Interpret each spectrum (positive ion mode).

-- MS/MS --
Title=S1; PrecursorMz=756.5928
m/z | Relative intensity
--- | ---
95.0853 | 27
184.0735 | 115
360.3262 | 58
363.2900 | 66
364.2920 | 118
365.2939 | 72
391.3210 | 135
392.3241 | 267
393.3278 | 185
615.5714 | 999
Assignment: Best ion formula, uncertain: C43H83NO7P+. Likely class: Glycerophospholipids. tR 60.3 min.
Peak assignments: 184.0735 C5H15NO4P+ | 360.3262 C24H42NO+ | 363.2900 C23H39O3+ | 391.3210 C25H43O3+ | 615.5714 C41H75O3+

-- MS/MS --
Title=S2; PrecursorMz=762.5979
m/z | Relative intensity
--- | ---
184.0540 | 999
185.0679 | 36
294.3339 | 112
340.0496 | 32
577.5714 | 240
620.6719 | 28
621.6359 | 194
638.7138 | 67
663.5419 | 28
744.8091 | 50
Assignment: Best ion formula, uncertain: C42H85NO8P+. This scan alone may not settle the call. tR 60.5 min.

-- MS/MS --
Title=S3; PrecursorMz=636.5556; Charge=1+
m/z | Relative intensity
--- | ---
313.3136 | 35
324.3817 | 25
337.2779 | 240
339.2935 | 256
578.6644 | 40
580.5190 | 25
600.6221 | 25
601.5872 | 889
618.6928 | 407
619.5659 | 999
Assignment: Best ion formula, uncertain: C39H74NO5+. This scan alone may not settle the call. Much of the strong signal is not assigned to this ion. tR 60.5 min.

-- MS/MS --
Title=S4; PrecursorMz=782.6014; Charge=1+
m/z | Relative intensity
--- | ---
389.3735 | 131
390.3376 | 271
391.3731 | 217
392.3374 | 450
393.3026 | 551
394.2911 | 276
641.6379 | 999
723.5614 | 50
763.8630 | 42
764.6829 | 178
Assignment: Best ion formula, uncertain: C45H85NO7P+. This scan alone may not settle the call. tR 60.6 min.

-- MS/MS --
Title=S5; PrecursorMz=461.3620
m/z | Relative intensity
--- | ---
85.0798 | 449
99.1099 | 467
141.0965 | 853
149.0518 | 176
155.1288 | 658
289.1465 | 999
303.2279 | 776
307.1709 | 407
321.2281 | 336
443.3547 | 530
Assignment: Composition C29H49O4+; not identified further. This scan alone may not settle the call. Much of the strong signal is not assigned to this ion. tR 60.9 min.

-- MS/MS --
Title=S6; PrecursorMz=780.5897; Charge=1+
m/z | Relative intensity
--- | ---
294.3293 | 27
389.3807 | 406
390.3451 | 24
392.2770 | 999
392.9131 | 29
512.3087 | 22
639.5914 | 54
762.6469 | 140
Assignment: Best ion formula, uncertain: C45H83NO7P+. This scan alone may not settle the call. tR 60.9 min.

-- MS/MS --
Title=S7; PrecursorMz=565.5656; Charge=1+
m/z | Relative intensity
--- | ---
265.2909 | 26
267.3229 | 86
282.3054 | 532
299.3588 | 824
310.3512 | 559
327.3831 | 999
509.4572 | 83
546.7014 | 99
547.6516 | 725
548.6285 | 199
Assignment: Composition C36H73N2O2+; not identified further. This scan alone may not settle the call. Much of the strong signal is not assigned to this ion. tR 60.9 min.

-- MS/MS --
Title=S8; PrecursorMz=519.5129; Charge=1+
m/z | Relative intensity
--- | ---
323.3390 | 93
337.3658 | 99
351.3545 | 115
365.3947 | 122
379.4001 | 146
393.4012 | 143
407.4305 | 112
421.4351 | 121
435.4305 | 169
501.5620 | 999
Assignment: Best ion formula, uncertain: C35H67O2+. This scan alone may not settle the call. Much of the strong signal is not assigned to this ion. tR 60.9 min.

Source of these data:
Sample origin: Homo sapiens
Mass spectrometer: LTQ Orbitrap Velos
Preparation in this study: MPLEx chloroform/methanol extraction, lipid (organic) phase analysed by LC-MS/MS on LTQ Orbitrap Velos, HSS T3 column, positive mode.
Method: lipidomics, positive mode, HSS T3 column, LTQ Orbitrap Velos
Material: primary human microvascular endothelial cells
Treatment: icMERS-CoV infection
Time: 36 h
Extract: MPLEx chloroform phase (lipids)
Title: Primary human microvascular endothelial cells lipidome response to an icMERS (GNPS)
Keywords: omics, lipidomics, MERS-CoV
Repository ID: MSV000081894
